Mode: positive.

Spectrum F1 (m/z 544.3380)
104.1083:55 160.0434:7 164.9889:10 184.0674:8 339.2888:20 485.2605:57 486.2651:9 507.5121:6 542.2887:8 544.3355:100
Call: Best ion formula, uncertain: C26H52NNaO7P+. tR 4.7 min.

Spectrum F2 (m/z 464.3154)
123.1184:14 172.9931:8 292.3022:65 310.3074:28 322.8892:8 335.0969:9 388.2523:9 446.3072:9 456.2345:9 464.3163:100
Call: Ion formula C23H47NO6P+; adduct and structure open. This scan alone may not settle the call. tR 5.0 min.

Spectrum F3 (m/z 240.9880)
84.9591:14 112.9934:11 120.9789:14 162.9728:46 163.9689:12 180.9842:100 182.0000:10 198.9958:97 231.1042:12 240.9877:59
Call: Likely inorganic or metal-containing ion. This scan alone may not settle the call. tR 4.8 min.

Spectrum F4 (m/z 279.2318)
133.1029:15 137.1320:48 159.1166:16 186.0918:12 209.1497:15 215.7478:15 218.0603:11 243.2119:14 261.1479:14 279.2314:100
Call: Ion formula C18H31O2+; adduct and structure open. tR 4.5 min.

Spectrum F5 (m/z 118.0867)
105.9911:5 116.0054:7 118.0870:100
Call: Best ion formula, uncertain: C5H12NO2+. This scan alone may not settle the call. tR 4.9 min.

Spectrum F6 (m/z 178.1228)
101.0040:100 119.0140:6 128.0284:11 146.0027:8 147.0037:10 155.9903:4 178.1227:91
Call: Ion formula C11H16NO+; adduct and structure open. This scan alone may not settle the call. Much of the strong signal is not assigned to this ion. tR 4.6 min.

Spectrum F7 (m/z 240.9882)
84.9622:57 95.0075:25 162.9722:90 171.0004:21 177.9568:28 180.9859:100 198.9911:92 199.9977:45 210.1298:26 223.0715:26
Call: Likely inorganic or metal-containing ion. This scan alone may not settle the call. tR 4.8 min.

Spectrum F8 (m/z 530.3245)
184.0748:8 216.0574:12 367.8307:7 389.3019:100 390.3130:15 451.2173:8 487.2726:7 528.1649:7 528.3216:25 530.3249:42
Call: Ion formula C27H49NO7P+; adduct and structure open. tR 4.7 min.

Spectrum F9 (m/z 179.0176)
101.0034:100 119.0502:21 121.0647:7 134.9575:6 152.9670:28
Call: Best ion formula, uncertain: C4H12NaO2S2+. This scan alone may not settle the call. tR 4.5 min.
Peak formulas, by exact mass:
- 101.0034: C2H6NaOS+ loss of C2H6OS

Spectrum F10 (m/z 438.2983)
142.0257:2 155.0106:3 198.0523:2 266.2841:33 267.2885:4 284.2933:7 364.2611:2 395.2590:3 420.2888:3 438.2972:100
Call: Likely the lipid LPE O-16:1 (C21H44NO6P, [M+H]+). tR 4.6 min.
Peak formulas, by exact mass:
- 438.2972: C21H45NO6P+ (precursor)
- 420.2888: C21H43NO5P+ loss of H2O
- 364.2611: C18H39NO4P+ loss of C3H6O2
- 266.2841: C18H36N+
- 198.0523: C5H13NO5P+
- 155.0106: C3H8O5P+
- 142.0257: C2H9NO4P+

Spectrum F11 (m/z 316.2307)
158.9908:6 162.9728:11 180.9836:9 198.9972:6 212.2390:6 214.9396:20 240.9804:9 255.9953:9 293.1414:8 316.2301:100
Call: Unknown. tR 4.6 min.

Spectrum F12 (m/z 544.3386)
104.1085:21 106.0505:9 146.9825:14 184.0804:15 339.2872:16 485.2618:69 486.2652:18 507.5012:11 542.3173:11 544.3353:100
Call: Best ion formula, uncertain: C26H52NNaO7P+. This ion alone may not settle the call. tR 4.7 min.

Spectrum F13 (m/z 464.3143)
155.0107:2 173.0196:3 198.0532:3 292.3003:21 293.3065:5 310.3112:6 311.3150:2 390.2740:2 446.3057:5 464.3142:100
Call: C23H47NO6P+; most likely C23H46NO6P as [M+H]+. No structure assigned. Likely class: Glycerophospholipids. tR 4.9 min.
Peak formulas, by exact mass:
- 464.3142: C23H47NO6P+ (precursor)
- 446.3057: C23H45NO5P+ loss of H2O
- 310.3112: C20H40NO+
- 292.3003: C20H38N+
- 198.0532: C5H13NO5P+
- 155.0107: C3H8O5P+
Candidates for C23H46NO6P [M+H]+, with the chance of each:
- CCCCCC=CCC=CCCCCCCCCNCCOP(=O)(O)OCC(O)CO (in silico) 0.14
- something else 0.86

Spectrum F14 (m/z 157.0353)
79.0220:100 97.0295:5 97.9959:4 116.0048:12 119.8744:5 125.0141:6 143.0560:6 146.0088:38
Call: Best ion formula, uncertain: C4H13O2S2+. tR 4.8 min.
Peak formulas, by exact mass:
- 79.0220: C2H7OS+ loss of C2H6OS

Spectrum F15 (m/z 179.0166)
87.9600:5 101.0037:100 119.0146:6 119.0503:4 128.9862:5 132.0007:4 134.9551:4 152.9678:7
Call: Best ion formula, uncertain: C4H12NaO2S2+. tR 4.6 min.
Peak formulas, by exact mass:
- 134.9551: CH4NaO2S2+ loss of C3H8
- 101.0037: C2H6NaOS+ loss of C2H6OS

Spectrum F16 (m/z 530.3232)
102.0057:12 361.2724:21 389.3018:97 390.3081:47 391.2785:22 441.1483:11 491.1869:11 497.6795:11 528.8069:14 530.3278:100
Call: Ion formula C27H49NO7P+; adduct and structure open. tR 4.8 min.

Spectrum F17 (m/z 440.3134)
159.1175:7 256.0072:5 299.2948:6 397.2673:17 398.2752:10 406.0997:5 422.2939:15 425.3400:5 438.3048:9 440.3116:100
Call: Losses from the precursor: C2H8NO4P to 299.2948. By mass alone: 159.1175 C12H15+. tR 4.6 min.

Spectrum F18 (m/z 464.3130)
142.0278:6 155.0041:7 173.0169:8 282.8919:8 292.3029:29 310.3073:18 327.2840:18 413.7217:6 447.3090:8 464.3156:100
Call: Best ion formula, uncertain: C23H47NO6P+. tR 4.8 min.

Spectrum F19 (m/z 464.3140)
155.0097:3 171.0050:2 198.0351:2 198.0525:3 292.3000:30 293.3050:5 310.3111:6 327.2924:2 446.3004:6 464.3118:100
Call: Likely the lipid LPE O-18:2 (C23H46NO6P, [M+H]+). tR 4.9 min.
Peak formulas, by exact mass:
- 464.3118: C23H47NO6P+ (precursor)
- 310.3111: C20H40NO+
- 292.3000: C20H38N+
- 198.0525: C5H13NO5P+
- 171.0050: C3H8O6P+
- 155.0097: C3H8O5P+

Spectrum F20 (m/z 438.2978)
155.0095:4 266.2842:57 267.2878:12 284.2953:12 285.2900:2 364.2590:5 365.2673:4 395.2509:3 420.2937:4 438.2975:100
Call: A weak lead: LPE O-16:1, C21H44NO6P, [M+H]+. This scan alone may not settle the call. tR 4.6 min.
Peak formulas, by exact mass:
- 438.2975: C21H45NO6P+ (precursor)
- 284.2953: C18H38NO+
- 266.2842: C18H36N+

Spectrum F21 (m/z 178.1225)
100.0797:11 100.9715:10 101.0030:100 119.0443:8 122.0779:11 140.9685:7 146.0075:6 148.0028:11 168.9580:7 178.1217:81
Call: Best ion formula, uncertain: C11H16NO+. This scan alone may not settle the call. Much of the strong signal is not assigned to this ion. tR 4.8 min.

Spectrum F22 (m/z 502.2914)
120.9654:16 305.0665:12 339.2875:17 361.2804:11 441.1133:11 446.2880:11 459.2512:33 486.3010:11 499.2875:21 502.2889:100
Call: Best ion formula, uncertain: C23H46NNaO7P+. This scan alone may not settle the call. tR 4.6 min.

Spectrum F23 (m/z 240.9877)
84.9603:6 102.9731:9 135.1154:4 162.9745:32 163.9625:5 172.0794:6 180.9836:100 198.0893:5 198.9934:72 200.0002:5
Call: Likely inorganic or metal-containing ion. tR 4.8 min.

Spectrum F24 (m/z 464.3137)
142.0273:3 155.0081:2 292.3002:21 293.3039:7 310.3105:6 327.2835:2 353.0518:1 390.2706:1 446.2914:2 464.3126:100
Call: Likely the lipid LPE O-18:2 (C23H46NO6P, [M+H]+). tR 4.9 min.
Peak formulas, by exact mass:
- 464.3126: C23H47NO6P+ (precursor)
- 310.3105: C20H40NO+
- 292.3002: C20H38N+
- 142.0273: C2H9NO4P+

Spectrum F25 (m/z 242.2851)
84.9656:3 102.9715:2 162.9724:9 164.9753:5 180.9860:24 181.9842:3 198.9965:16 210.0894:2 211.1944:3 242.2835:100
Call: Best ion formula, uncertain: C16H36N+. This scan alone may not settle the call. tR 4.5 min.

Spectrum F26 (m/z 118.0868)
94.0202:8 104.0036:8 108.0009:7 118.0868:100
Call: Best ion formula, uncertain: C5H12NO2+. This scan alone may not settle the call. tR 4.8 min.

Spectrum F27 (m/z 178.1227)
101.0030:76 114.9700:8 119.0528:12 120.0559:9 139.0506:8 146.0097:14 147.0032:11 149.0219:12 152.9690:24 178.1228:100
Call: Best ion formula, uncertain: C11H16NO+. This scan alone may not settle the call. Much of the strong signal is not assigned to this ion. tR 4.7 min.

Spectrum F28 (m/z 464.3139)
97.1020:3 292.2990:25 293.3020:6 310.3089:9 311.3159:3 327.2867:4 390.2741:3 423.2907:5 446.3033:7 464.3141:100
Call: A weak lead: LPE O-18:2, C23H46NO6P, [M+H]+. This scan alone may not settle the call. tR 4.8 min.
Peak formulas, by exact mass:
- 464.3141: C23H47NO6P+ (precursor)
- 446.3033: C23H45NO5P+ loss of H2O
- 292.2990: C20H38N+
- 97.1020: C7H13+

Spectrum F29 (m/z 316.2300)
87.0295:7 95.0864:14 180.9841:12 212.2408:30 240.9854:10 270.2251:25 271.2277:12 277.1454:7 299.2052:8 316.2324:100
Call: Losses from the precursor: NH3 to 299.2052, CH2O2 to 270.2251. By mass alone: 95.0864 C7H11+. tR 4.6 min.

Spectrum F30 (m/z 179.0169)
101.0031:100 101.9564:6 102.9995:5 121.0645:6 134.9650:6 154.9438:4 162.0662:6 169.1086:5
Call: Best ion formula, uncertain: C4H12NaO2S2+. This scan alone may not settle the call. tR 4.5 min.
Peak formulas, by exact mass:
- 101.0031: C2H6NaOS+ loss of C2H6OS

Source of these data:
Species: Mus musculus
MS platform: maXis
Health: autism spectrum disorder model
Dataset: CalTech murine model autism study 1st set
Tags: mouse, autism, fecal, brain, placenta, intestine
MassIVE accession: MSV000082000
